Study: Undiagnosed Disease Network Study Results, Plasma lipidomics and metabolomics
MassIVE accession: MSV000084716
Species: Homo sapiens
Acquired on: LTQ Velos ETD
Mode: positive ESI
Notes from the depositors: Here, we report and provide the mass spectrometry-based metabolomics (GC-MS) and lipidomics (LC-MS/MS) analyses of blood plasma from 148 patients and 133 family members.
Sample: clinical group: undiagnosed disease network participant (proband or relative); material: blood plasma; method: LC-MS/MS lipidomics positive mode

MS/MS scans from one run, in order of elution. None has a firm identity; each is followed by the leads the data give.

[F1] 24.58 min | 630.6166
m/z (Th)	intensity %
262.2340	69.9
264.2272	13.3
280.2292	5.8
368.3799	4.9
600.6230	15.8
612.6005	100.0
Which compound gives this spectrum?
Tentative composition C42H80NO2+. This scan alone may not settle the call.

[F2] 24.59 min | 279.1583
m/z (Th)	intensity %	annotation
149.0232	100.0	C8H5O3+
What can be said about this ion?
Ion C16H23O4+, likely [M+H]+ of C16H22O4; structure open. Class: Benzene and substituted derivatives. (p = 0.70).
Candidates for C16H22O4 [M+H]+, with the chance of each: 29% Diisobutyl phthalate, CC(C)COC(=O)c1ccccc1C(=O)OCC(C)C | 7% Dibutyl phthalate, CCCCOC(=O)c1ccccc1C(=O)OCCCC | 7% Octyl hydrogen phthalate, CCCCCCCCOC(=O)c1ccccc1C(=O)O | 3% 2-Methyl butyl propyl phthalate, CCCOC(=O)c1ccccc1C(=O)OCC(C)CC | 54% something else

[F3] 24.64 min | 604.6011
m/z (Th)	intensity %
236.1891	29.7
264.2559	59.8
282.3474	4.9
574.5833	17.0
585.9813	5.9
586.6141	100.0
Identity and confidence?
Ion formula C40H78NO2+; adduct and structure open. This scan alone may not settle the call. Much of the strong signal is not assigned to this ion.

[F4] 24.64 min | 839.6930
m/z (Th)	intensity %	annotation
146.9818	23.6	C2H5NaO4P+
634.6490	7.3	C42H84NO2+
655.6166	6.9
656.6291	100.0	C42H83NNaO2+
780.6229	53.8	C44H88NNaO6P+ (loss of C3H9N)
839.6996	4.5	C47H97N2NaO6P+ precursor
What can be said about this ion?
Tentative composition C47H97N2NaO6P+. This scan alone may not settle the call. (p = 0.73)

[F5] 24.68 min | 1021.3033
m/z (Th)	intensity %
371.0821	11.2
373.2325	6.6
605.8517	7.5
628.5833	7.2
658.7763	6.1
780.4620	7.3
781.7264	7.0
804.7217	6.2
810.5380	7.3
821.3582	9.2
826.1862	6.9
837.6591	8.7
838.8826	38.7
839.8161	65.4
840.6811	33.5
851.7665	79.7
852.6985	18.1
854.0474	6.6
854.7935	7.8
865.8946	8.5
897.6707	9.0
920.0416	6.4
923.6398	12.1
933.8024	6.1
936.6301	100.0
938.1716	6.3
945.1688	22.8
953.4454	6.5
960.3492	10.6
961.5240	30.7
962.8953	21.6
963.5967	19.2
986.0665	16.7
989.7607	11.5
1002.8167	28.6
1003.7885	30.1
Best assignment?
Tentative composition C47H54N2NaO22+. This ion alone may not settle the call. Much of the strong signal is not assigned to this ion.

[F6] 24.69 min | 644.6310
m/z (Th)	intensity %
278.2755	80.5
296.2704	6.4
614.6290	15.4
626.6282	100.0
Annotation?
Ion formula C43H82NO2+; adduct and structure open. This scan alone may not settle the call.

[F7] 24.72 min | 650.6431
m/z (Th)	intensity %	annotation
266.2841	20.4	C18H36N+
284.2947	38.8	C18H38NO+
302.3053	7.4	C18H40NO2+
614.6237	7.6	C42H80NO+ (loss of 2 H2O)
632.6339	100.0	C42H82NO2+ (loss of H2O)
Best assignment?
A weak lead: Cer 42:1;O2, C42H83NO3, [M+H]+. (p = 0.67)

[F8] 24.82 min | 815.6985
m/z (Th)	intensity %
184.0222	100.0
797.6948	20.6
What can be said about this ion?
Ion formula C47H96N2O6P+; adduct and structure open. This scan alone may not settle the call.

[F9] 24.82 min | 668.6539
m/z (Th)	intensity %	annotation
252.2687	5.7	C17H34N+
264.2687	47.3	C18H34N+
265.2528	16.9	C18H33O+
282.2791	70.4	C18H36NO+
300.2899	72.3	C18H38NO2+
318.3004	27.5	C18H40NO3+
368.3886	22.3	C24H50NO+
632.6343	23.5	C42H82NO2+ (loss of 2 H2O)
650.6443	100.0	C42H84NO3+ (loss of H2O)
Annotation?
Likely the lipid Cer 42:0;O3 (C42H85NO4, [M+H]+). (p = 0.74)

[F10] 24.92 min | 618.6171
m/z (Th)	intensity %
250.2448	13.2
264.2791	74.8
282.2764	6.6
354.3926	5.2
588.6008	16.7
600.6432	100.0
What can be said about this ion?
Tentative composition C41H80NO2+. This scan alone may not settle the call. Much of the strong signal is not assigned to this ion.

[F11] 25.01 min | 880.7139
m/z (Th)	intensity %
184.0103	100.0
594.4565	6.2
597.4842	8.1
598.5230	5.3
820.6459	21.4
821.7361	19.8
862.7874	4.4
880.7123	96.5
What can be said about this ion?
Tentative composition C52H99NO7P+. This scan alone may not settle the call.

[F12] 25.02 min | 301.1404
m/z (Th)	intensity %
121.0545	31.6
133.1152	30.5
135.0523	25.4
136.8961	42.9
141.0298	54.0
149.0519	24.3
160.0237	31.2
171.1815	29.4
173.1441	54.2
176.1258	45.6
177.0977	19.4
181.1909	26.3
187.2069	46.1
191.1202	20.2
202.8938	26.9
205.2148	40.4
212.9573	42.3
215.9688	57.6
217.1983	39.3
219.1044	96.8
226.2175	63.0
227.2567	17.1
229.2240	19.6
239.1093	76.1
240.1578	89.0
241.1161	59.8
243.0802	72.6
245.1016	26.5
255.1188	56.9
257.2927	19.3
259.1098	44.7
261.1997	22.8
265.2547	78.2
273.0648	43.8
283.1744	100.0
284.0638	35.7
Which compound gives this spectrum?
Tentative composition C16H22NaO4+. This scan alone may not settle the call. Much of the strong signal is not assigned to this ion.

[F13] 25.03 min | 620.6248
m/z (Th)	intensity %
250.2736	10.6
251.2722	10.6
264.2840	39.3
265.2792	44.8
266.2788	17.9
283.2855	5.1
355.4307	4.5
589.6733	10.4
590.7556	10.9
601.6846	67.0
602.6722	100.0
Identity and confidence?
Tentative composition C41H80NO2+. What was isolated is the M+2 isotope of that ion.

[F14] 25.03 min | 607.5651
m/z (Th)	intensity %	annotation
95.0854	33.1	C7H11+
96.0888	2.1
97.1011	17.5	C7H13+
109.1012	24.5	C8H13+
110.1045	1.7
111.1169	10.1	C8H15+
123.1170	16.1	C9H15+
125.1327	2.4	C9H17+
137.1328	8.7	C10H17+
151.1485	3.6	C11H19+
165.1641	2.1	C12H21+
179.1797	1.5	C13H23+
193.1955	1.3	C14H25+
249.2582	5.2	C18H33+
267.2689	17.2	C18H35O+
268.2724	3.0
268.3001	2.2
607.5673	100.0	C39H75O4+ precursor
Identity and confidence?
Ion formula C39H75O4+; adduct and structure open. Class: Glycerolipids. (p = 1.00)

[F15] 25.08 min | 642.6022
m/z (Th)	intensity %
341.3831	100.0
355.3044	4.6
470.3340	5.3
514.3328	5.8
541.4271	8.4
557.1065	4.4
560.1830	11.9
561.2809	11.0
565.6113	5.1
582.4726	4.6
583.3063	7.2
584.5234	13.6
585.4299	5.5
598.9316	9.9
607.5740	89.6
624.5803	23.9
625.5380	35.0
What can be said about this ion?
Tentative composition C39H80NO5+.

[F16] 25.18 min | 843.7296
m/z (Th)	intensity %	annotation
184.0152	100.0	C7H7NO3P+
825.7036	27.6
Identity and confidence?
Likely the lipid SM 44:1;O2 (C49H100N2O6P, [M]+). (p = 0.77)
